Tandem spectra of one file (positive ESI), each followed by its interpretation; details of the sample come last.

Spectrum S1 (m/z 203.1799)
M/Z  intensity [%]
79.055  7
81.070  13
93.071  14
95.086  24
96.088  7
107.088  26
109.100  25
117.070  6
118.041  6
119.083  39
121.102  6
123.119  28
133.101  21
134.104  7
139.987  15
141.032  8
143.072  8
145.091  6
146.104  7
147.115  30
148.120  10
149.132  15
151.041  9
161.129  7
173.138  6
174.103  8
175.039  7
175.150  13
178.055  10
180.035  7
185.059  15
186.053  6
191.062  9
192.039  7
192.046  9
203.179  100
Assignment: The ion is C15H23+. Retention time: 587 s.

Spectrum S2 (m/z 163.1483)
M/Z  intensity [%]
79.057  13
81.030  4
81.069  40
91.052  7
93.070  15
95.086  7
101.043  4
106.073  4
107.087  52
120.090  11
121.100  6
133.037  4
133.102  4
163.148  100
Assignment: The ion is C12H19+. This scan alone may not settle the call. Retention time: 594 s.

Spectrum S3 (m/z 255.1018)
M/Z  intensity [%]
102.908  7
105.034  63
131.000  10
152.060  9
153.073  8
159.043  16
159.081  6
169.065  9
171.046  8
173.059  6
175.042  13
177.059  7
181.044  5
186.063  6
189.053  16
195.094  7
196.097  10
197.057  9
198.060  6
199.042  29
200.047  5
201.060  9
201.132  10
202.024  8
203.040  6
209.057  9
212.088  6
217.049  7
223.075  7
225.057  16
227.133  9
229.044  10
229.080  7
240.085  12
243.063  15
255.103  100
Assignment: The ion is C16H15O3+. Retention time: 586 s.

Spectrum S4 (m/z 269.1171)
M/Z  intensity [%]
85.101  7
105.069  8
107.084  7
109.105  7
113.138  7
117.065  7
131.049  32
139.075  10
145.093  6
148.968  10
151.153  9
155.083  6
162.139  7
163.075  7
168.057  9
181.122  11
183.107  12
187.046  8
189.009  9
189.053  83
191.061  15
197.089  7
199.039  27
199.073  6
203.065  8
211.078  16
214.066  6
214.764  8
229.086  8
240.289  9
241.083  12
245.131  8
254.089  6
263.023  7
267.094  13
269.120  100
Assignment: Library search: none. Formula: undetermined. Fragments with one fitting formula: 117.065 C4H9N2O2+, 85.101 C6H13+. Retention time: 585 s.

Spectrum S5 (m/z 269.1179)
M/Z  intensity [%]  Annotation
86.034  4
91.054  3  C7H7+ loss of C10H10O3
105.072  3
115.057  3
125.060  3  C7H9O2+ loss of C10H8O
129.068  4
131.049  23  C9H7O+ loss of C8H10O2
141.073  5
147.117  5
150.093  3
159.042  8
161.061  3
161.135  4
165.064  4
168.060  4
173.062  5
175.012  3
176.044  3
189.019  4
189.054  49  C11H9O3+ loss of C6H8
190.058  14
199.040  7  C12H7O3+ loss of C5H10
200.045  5
201.053  7
203.071  12  C12H11O3+ loss of C5H6
213.055  5  C13H9O3+ loss of C4H8
229.087  6  C14H13O3+ loss of C3H4
237.084  5
238.145  4
239.072  4
249.093  3
252.055  3
254.095  4
257.062  4
266.069  6
269.118  100  C17H17O3+ precursor
Assignment: Tentative composition C17H17O3+. Retention time: 588 s.

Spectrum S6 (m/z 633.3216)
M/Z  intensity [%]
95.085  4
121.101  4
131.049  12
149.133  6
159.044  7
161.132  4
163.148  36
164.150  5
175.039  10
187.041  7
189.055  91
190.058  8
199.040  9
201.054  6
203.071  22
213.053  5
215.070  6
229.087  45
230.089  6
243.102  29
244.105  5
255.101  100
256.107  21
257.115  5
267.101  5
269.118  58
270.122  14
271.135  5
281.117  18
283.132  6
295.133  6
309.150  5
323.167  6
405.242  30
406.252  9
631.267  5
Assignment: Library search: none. Formula: undetermined. Fragments with one fitting formula: 163.148 C12H19+, 149.133 C11H17+. Retention time: 591 s.

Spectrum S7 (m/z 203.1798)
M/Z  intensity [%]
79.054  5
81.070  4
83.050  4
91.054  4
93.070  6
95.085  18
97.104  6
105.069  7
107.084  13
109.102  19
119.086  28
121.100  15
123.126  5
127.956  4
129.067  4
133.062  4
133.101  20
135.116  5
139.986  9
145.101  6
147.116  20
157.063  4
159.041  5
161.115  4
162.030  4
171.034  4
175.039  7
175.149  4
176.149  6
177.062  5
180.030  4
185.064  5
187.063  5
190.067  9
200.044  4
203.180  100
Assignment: The ion is C15H23+. Retention time: 598 s.

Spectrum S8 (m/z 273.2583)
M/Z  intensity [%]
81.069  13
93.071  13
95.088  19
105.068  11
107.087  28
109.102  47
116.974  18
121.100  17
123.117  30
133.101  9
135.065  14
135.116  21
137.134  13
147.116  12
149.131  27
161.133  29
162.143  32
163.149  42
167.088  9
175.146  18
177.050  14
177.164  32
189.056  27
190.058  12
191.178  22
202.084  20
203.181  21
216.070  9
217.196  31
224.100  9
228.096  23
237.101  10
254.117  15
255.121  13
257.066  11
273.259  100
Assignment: The ion is C20H33+. Retention time: 584 s.

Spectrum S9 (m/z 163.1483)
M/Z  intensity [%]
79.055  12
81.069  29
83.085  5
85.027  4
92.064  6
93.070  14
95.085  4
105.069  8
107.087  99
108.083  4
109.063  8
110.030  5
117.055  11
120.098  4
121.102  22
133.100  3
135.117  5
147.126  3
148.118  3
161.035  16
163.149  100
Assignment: The ion is C12H19+. This scan alone may not settle the call. Retention time: 587 s.

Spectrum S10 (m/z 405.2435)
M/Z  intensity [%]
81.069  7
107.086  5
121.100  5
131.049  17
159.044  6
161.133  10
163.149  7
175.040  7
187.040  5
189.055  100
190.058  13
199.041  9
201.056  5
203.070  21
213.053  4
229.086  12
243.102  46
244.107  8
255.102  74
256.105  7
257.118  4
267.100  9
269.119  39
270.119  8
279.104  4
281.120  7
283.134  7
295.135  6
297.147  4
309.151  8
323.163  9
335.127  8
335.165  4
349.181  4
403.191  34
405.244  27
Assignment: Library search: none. Formula: undetermined. Fragments with one fitting formula: 161.133 C12H17+, 107.086 C8H11+, 81.069 C6H9+. Retention time: 599 s.

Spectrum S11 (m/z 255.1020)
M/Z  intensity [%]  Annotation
77.041  4
95.050  3
105.034  77  C7H5O+ loss of C9H10O2
106.038  4
110.077  3
119.046  2
128.062  5
131.049  21  C9H7O+ loss of C7H8O2
139.050  2
159.045  7
171.048  3
173.068  2
175.040  5
185.071  2
187.043  3
189.055  34  C11H9O3+ loss of C5H6
190.059  6
195.083  3
196.084  3
197.055  6
198.067  2
199.038  26  C12H7O3+ loss of C4H8
200.044  3
201.058  4
203.066  2
208.024  2
211.077  7
211.115  3
213.058  3
214.057  2
217.167  2
225.056  10
239.068  3
240.075  4
244.078  4
255.103  100  C16H15O3+ precursor
Assignment: C16H15O3+; most likely C16H14O3 as [M+H]+. No structure assigned. This scan alone may not settle the call. Retention time: 583 s.
Chance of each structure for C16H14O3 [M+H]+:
3-(alpha,alpha-dimethylallyl)psoralen, C=CC(C)(C)c1cc2cc3ccoc3cc2oc1=O: 0.31
something else: 0.69

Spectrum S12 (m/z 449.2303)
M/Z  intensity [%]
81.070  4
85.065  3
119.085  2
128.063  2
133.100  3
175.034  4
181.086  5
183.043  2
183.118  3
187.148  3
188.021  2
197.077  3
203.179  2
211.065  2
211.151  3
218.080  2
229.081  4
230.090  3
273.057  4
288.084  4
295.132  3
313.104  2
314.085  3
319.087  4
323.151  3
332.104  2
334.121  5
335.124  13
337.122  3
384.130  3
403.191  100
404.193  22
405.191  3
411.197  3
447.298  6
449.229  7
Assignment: Tentative composition C26H34NaO5+. This scan alone may not settle the call. Retention time: 597 s.

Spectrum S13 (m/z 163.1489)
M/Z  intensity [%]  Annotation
79.056  4
81.045  1
81.070  14  C6H9+ loss of C6H10
82.072  1
83.085  2  C6H11+ loss of C6H8
84.064  1
91.055  2
93.070  6  C7H9+ loss of C5H10
94.074  1
95.085  10  C7H11+ loss of C5H8
97.098  1
98.059  1
105.063  1
106.072  1
107.086  27  C8H11+ loss of C4H8
107.116  1
108.091  4
116.108  1
120.086  1
121.102  8  C9H13+ loss of C3H6
133.101  1  C10H13+ loss of C2H6
135.116  2  C10H15+ loss of C2H4
147.120  2
161.126  1
163.149  100  C12H19+ precursor
Assignment: The ion is C12H19+. This scan alone may not settle the call. Retention time: 590 s.

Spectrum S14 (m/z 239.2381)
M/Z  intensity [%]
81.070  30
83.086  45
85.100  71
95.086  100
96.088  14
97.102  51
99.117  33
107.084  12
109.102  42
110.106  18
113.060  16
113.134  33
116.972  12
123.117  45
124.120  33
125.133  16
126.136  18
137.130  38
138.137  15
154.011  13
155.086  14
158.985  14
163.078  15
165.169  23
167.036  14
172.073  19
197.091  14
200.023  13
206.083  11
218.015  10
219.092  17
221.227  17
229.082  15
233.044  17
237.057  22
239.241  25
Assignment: The ion is C16H31O+. This scan alone may not settle the call. Retention time: 597 s.

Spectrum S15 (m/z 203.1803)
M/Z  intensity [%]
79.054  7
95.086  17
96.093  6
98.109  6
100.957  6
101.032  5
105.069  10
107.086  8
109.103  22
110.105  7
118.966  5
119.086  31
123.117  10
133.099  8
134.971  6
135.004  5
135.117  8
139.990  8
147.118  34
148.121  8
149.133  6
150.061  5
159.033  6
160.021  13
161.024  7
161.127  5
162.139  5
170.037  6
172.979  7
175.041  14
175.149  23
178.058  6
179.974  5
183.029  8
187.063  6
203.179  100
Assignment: The ion is C15H23+. Retention time: 599 s.

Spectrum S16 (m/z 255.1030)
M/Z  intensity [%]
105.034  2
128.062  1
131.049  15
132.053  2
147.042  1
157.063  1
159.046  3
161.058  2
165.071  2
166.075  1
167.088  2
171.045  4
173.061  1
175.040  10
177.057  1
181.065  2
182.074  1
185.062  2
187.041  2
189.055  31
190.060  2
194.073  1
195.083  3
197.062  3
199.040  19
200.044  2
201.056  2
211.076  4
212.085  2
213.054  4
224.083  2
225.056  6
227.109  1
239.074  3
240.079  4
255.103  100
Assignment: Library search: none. Formula: undetermined. Neutral losses: C4H8 to 199.040. Retention time: 589 s.

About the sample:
Species: Citrus sinensis
MS platform: maXis 4G
Preparation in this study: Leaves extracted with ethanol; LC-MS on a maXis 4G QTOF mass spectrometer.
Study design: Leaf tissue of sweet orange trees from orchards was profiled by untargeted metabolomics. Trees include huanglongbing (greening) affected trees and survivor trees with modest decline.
This injection: method: maXis 4G LC-MS; material: leaf; extract: ethanol
Data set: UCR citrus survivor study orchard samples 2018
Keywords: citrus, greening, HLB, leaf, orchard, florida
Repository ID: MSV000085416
